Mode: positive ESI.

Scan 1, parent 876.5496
m/z 576.5037,8|577.5185,100|599.5441,22|603.5350,63 C39H71O4+|604.5415,13|691.6481,22|693.4858,9|789.5499,8|859.5584,13|876.5570,96 C50H80NNaO8P+ precursor.
Ion C50H80NNaO8P+, likely [M+Na]+ of C50H80NO8P; structure open. A better scan would help confirm this. (p = 0.72). RT 5.9 min.

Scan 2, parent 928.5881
m/z 651.5341,100|911.5670,18 C49H84O13P+ loss of NH3|928.5915,38 C49H87NO13P+ precursor.
Tentatively the lipid PI 40:6 (C49H83O13P, [M+NH4]+). (p = 0.58). RT 5.8 min.

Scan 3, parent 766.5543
m/z 184.0705,3|467.3733,4|577.5159,100 C37H69O4+|581.5287,2|597.4873,3|623.4946,2|625.5163,24 C34H74O7P+|749.5269,9 C40H78O10P+ loss of NH3.
Tentative composition C40H81NO10P+. RT 5.9 min.

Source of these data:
Organism: Mus musculus
Treatment: high-fat diet plus streptozotocin, diet reversed to control
Time: 24 weeks of age
Material: sciatic nerve
Strain: C57BL/6
Project: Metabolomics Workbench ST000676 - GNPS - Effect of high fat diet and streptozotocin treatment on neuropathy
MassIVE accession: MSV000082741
